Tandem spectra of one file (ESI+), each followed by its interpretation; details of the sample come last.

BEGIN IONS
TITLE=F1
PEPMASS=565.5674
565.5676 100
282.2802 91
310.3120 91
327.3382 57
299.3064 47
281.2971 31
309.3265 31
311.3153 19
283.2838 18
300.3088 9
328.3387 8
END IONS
Likely N-[2-(hexadecanoylamino)ethyl]octadecanamide, CCCCCCCCCCCCCCCCCC(=O)NCCNC(=O)CCCCCCCCCCCCCCC or a close isomer (C36H72N2O2, [M+H]+). Likely class: Fatty Acyls. (p = 0.73). It comes off at 9.6 min.
Structure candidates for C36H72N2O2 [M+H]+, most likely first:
  N-[2-(hexadecanoylamino)ethyl]octadecanamide, CCCCCCCCCCCCCCCCCC(=O)NCCNC(=O)CCCCCCCCCCCCCCC (73%)
  other (27%)

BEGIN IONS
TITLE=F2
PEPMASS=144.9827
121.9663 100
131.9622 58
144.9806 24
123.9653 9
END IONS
Likely inorganic or metal-containing ion. (p = 0.80). It comes off at 9.8 min.

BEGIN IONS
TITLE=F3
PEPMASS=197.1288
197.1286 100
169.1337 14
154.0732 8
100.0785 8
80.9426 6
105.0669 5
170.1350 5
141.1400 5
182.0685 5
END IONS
Likely formula C10H16N2O2 ([M+H]+, ion C10H17N2O2+). It comes off at 9.5 min.

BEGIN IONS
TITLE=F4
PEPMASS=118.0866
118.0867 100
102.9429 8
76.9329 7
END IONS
Ion formula probably C5H12NO2+. This scan alone may not settle the call. It comes off at 8.8 min.

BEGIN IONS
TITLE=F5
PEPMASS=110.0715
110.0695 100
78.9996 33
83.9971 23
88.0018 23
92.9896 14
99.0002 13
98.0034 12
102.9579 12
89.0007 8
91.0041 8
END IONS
Ion formula C5H8N3+; adduct and structure open. This scan alone may not settle the call. It comes off at 9.3 min.

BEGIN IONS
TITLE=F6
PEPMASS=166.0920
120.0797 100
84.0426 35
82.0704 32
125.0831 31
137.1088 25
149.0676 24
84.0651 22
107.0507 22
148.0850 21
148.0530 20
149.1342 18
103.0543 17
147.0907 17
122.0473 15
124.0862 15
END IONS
Unknown. It comes off at 9.0 min.

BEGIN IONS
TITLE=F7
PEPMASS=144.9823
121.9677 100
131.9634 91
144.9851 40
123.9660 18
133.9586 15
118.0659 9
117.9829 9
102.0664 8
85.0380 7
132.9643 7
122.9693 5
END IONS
Likely inorganic or metal-containing ion. (p = 0.80). It comes off at 9.3 min.

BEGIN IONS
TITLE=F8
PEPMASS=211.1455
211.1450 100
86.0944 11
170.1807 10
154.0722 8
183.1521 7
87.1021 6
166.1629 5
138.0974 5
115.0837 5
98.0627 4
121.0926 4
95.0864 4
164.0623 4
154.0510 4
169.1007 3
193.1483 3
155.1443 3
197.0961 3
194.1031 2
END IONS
Ion formula C11H19N2O2+; adduct and structure open. This scan alone may not settle the call. It comes off at 9.1 min.

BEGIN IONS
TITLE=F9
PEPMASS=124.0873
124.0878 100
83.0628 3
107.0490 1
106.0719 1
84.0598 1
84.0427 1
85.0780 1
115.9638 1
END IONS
Ion formula C6H10N3+; adduct and structure open. This scan alone may not settle the call. It comes off at 9.8 min.

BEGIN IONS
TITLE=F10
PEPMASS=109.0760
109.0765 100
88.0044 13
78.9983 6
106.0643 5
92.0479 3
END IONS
Likely formula C6H8N2 ([M+H]+, ion C6H9N2+). It comes off at 9.8 min.

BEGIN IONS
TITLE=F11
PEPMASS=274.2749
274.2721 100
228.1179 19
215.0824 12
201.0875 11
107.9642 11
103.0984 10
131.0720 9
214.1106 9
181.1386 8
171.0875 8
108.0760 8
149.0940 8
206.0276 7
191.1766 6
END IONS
Ion formula probably C16H36NO2+. This scan alone may not settle the call. It comes off at 9.4 min.

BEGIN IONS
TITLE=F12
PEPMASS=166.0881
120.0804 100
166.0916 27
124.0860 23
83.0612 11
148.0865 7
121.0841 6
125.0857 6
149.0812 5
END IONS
Ion formula probably C6H16NO2S+. This scan alone may not settle the call. It comes off at 9.9 min.

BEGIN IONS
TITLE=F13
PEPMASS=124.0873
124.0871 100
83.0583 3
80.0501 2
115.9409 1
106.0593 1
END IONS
Ion formula probably C6H10N3+. It comes off at 9.1 min.

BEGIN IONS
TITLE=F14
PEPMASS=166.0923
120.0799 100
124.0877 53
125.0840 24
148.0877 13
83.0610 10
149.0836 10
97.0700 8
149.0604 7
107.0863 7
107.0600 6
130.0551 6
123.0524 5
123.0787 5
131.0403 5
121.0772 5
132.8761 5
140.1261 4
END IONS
Not annotated. It comes off at 9.9 min.

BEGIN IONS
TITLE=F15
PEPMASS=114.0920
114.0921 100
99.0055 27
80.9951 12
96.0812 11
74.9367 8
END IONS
Ion formula C6H12NO+; adduct and structure open. This scan alone may not settle the call. It comes off at 8.8 min.

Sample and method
Source given for the study: Homo sapiens
Instrument: maXis
This injection: medium: reinforced clostridial medium; extract: SPE, 100% methanol elution; setting: aerobic; material: culture supernatant; method: C18 reverse phase, positive ESI, maXis Impact HD; strain: Staphylococcus epidermidis NIHLM067
Project: HMP cultures full set
Tags: bacteria, cultures, gut
